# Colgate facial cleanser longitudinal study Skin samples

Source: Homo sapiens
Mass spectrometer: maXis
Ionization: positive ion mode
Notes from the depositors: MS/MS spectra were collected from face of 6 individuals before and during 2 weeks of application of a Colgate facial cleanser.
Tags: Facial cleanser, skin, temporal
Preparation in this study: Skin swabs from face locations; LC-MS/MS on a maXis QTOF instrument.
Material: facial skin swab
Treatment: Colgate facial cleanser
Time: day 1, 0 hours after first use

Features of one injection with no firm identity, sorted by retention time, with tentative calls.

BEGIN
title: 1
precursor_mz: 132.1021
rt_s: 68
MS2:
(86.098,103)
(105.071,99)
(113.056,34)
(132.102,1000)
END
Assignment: Best ion formula, uncertain: C6H14NO2+. This scan alone may not settle the call.

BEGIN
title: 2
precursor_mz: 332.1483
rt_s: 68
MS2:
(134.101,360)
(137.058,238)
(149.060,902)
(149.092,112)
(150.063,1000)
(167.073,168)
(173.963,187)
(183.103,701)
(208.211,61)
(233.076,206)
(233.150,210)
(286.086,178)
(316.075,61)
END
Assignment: Best ion formula, uncertain: C18H22NO5+.

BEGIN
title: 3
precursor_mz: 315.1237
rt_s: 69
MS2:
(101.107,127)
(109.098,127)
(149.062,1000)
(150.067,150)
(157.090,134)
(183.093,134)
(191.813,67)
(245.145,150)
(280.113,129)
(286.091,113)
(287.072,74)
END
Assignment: Best ion formula, uncertain: C18H19O5+. This scan alone may not settle the call. Some main peaks are unassigned, so the spectrum may be mixed.

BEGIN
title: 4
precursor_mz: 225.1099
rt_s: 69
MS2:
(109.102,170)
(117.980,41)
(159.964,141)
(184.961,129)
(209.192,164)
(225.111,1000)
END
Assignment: Best ion formula, uncertain: C10H18NaO4+. This scan alone may not settle the call.

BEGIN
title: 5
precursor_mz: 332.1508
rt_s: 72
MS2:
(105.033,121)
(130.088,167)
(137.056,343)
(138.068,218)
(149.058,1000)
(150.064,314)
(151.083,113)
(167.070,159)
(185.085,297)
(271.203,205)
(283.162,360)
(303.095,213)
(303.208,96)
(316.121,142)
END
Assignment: The ion is C18H22NO5+. This scan alone may not settle the call.

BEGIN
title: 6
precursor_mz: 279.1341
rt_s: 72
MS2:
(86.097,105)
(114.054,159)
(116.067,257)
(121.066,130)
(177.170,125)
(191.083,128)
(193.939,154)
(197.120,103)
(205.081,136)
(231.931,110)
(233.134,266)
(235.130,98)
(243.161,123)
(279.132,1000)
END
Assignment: Best ion formula, uncertain: C14H19N2O4+. This scan alone may not settle the call.

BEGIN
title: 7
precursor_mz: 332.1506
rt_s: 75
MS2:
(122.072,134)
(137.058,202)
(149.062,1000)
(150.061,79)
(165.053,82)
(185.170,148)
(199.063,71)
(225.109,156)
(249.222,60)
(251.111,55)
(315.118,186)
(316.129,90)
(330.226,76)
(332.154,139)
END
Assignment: Best ion formula, uncertain: C18H22NO5+. This scan alone may not settle the call. Some main peaks are unassigned, so the spectrum may be mixed.

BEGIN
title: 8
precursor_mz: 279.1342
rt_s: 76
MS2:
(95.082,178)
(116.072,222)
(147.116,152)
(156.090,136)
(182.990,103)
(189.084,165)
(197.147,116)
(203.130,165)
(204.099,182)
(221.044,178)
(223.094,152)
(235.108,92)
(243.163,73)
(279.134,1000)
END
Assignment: Best ion formula, uncertain: C14H19N2O4+. This scan alone may not settle the call.

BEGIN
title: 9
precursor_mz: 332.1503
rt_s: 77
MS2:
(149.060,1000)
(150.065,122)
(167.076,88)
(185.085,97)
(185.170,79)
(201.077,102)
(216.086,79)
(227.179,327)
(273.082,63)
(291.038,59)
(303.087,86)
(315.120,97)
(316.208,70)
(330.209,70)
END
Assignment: Best ion formula, uncertain: C18H22NO5+. Confidence 0.61.
Fragment ions: 149.060 C9H9O2+ loss of C9H13NO3 | 201.077 C9H13O5+ loss of C9H9N | 216.086 C9H14NO5+ loss of C9H8

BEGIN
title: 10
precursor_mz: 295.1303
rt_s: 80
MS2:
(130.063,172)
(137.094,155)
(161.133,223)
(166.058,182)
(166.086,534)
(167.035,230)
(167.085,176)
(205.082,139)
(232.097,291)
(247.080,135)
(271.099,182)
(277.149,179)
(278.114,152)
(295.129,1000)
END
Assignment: [M+H]+ of C14H18N2O5; a weak lead is Glutamylphenylalanine, NC(CCC(=O)NC(Cc1ccccc1)C(=O)O)C(=O)O or something close to it. This scan alone may not settle the call. Confidence 0.53.
Structure candidates for C14H18N2O5 [M+H]+, most likely first: Glutamylphenylalanine, NC(CCC(=O)NC(Cc1ccccc1)C(=O)O)C(=O)O: 31% | 4-amino-4-[(1-carboxy-2-phenylethyl)carbamoyl]butanoic acid, NC(CCC(=O)O)C(=O)NC(Cc1ccccc1)C(=O)O: 4% | CC(=O)NC(CO)C(=O)NC(Cc1ccccc1)C(=O)O: 3% | other: 62%
Fragment ions: 161.133 C12H17+ loss of C2H2N2O5 | 166.086 C9H12NO2+ loss of C5H7NO3 | 167.035 C8H7O4+ loss of C6H12N2O | 167.085 C13H11+ loss of CH8N2O5 | 205.082 C7H13N2O5+ loss of C7H6 | 232.097 C13H14NO3+ loss of CH5NO2 | 295.129 precursor

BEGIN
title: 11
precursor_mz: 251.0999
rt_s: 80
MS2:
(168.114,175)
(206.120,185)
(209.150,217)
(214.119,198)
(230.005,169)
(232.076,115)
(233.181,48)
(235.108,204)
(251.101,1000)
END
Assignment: Best ion formula, uncertain: C10H16N2NaO4+. This scan alone may not settle the call.

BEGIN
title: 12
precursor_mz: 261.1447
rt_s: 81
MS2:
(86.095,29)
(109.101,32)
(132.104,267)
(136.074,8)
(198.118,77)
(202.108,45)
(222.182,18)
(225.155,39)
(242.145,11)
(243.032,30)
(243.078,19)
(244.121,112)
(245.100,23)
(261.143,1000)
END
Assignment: The ion is C11H21N2O5+. This scan alone may not settle the call.

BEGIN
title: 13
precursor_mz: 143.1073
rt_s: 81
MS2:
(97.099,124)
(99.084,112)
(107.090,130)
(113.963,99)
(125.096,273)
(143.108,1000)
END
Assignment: Likely formula C8H14O2 ([M+H]+, ion C8H15O2+).

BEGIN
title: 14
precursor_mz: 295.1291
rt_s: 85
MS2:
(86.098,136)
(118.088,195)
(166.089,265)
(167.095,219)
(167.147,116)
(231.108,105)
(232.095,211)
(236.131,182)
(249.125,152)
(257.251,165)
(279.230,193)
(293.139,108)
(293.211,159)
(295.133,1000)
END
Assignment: Neutral losses: CH2O2 to 249.125, C5H7NO3 to 166.089. No confident formula. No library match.

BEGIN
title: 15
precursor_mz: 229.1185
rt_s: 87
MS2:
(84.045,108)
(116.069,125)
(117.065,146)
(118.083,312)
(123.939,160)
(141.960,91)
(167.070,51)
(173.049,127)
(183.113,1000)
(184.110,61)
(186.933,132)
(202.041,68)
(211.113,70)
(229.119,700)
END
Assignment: Likely formula C10H16N2O4 ([M+H]+, ion C10H17N2O4+). Likely class: Carboxylic acids and derivatives. This scan alone may not settle the call. Confidence 0.83.
Structure candidates for C10H16N2O4 [M+H]+, most likely first: Pyroglutamylvaline, CC(C)C(NC(=O)C1CCC(=O)N1)C(=O)O: 24% | Hydroxyprolyl-Proline, O=C(O)C1CCCN1C(=O)C1CC(O)CN1: 4% | other: 72%
Fragment ions: 84.045 C4H6NO+ loss of C6H11NO3 | 117.065 C4H9N2O2+ loss of C6H8O2 | 167.070 C9H11O3+ loss of CH6N2O | 183.113 C9H15N2O2+ loss of CH2O2 | 229.119 precursor

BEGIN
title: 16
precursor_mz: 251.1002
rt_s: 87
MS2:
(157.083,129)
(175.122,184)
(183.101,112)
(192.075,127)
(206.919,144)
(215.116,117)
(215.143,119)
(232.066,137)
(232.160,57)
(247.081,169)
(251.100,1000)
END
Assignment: Best ion formula, uncertain: C10H16N2NaO4+. This scan alone may not settle the call.

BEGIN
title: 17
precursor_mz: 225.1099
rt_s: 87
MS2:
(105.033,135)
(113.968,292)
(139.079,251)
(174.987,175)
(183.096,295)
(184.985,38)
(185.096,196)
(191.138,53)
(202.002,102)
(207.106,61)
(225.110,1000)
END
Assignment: Best ion formula, uncertain: C10H18NaO4+. This scan alone may not settle the call. Some main peaks are unassigned, so the spectrum may be mixed.

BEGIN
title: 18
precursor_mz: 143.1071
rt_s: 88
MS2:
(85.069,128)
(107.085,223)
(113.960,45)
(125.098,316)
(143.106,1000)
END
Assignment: The ion is C8H15O2+. This scan alone may not settle the call.

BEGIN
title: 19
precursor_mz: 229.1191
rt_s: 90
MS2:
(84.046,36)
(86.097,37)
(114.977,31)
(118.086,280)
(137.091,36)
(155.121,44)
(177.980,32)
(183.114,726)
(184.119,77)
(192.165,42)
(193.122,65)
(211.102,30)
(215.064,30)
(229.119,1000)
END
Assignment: Likely formula C10H16N2O4 ([M+H]+, ion C10H17N2O4+). This scan alone may not settle the call. Confidence 0.80.
Structure candidates for C10H16N2O4 [M+H]+, most likely first: Pyroglutamylvaline, CC(C)C(NC(=O)C1CCC(=O)N1)C(=O)O: 24% | other: 76%
Fragment ions: 84.046 C4H6NO+ loss of C6H11NO3 | 86.097 C5H12N+ loss of C5H5NO4 | 118.086 C5H12NO2+ loss of C5H5NO2 | 137.091 C4H13N2O3+ loss of C6H4O | 183.114 C9H15N2O2+ loss of CH2O2 | 229.119 precursor

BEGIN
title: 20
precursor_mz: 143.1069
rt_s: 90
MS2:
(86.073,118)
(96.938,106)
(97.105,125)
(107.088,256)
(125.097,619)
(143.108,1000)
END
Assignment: Likely formula C8H14O2 ([M+H]+, ion C8H15O2+). This scan alone may not settle the call. Confidence 0.88.
Structure candidates for C8H14O2 [M+H]+, most likely first: gamma-Octanolactone, CCCCC1CCC(=O)O1: 12% | Octane-2,3-dione, CCCCCC(=O)C(C)=O: 5% | 2,2,5,5-tetramethyloxolan-3-one, CC1(C)CC(=O)C(C)(C)O1: 3% | other: 80%
Fragment ions: 125.097 C8H13O+ loss of H2O | 143.108 precursor

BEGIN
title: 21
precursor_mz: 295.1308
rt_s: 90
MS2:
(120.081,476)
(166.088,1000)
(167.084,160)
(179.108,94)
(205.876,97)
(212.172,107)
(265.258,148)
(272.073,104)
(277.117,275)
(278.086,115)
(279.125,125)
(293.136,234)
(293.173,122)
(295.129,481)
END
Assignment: The ion is C14H19N2O5+. This scan alone may not settle the call. Some main peaks are unassigned, so the spectrum may be mixed.

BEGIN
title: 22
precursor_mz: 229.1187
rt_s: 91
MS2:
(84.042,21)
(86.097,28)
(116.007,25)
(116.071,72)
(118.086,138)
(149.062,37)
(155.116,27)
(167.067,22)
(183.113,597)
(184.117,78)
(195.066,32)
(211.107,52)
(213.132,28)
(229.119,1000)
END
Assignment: [M+H]+ of C10H16N2O4; a weak lead is Pyroglutamylvaline, CC(C)C(NC(=O)C1CCC(=O)N1)C(=O)O or something close to it. Likely class: Carboxylic acids and derivatives. Confidence 0.51.
Structure candidates for C10H16N2O4 [M+H]+, most likely first: Pyroglutamylvaline, CC(C)C(NC(=O)C1CCC(=O)N1)C(=O)O: 31% | 3-(3,6-dioxo-5-propan-2-ylpiperazin-2-yl)propanoic acid, CC(C)C1NC(=O)C(CCC(=O)O)NC1=O: 11% | other: 58%
Fragment ions: 86.097 C5H12N+ loss of C5H5NO4 | 116.071 C5H10NO2+ loss of C5H7NO2 | 118.086 C5H12NO2+ loss of C5H5NO2 | 183.113 C9H15N2O2+ loss of CH2O2 | 211.107 C10H15N2O3+ loss of H2O | 229.119 precursor

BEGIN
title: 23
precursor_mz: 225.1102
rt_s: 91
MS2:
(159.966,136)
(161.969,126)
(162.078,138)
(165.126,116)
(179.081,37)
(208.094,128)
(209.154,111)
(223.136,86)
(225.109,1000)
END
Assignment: Best ion formula, uncertain: C10H18NaO4+. This scan alone may not settle the call.

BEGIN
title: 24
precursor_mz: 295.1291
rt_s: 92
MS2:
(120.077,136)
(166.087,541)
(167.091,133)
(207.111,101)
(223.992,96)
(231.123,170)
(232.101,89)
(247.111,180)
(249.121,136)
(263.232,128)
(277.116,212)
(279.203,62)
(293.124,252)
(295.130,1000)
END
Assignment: Likely formula C14H18N2O5 ([M+H]+, ion C14H19N2O5+).

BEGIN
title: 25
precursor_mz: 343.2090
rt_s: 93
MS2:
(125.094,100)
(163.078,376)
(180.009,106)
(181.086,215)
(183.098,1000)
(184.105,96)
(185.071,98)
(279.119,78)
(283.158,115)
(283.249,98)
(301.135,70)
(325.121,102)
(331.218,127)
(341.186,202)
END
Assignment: The ion is C16H32NaO6+. This scan alone may not settle the call.

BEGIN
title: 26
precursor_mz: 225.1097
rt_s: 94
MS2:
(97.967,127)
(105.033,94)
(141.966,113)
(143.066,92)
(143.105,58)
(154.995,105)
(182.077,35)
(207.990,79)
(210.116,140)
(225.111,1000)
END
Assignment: Best ion formula, uncertain: C10H18NaO4+. This scan alone may not settle the call.

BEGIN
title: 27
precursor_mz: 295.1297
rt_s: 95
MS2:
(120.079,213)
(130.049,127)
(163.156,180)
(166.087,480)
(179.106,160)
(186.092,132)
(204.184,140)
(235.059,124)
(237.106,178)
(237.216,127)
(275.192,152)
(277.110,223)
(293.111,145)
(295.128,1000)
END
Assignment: The ion is C14H19N2O5+. This scan alone may not settle the call.

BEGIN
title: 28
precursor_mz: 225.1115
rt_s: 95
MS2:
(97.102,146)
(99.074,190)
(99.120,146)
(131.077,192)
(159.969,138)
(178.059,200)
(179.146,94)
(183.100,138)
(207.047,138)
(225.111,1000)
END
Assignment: Best ion formula, uncertain: C12H17O4+. This scan alone may not settle the call.

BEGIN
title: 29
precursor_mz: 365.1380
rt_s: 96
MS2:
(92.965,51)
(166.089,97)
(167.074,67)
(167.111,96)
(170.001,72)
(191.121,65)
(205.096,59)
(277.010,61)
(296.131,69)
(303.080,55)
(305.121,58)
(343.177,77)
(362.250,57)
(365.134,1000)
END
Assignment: Best ion formula, uncertain: C20H22NaO5+. This ion alone may not settle the call.
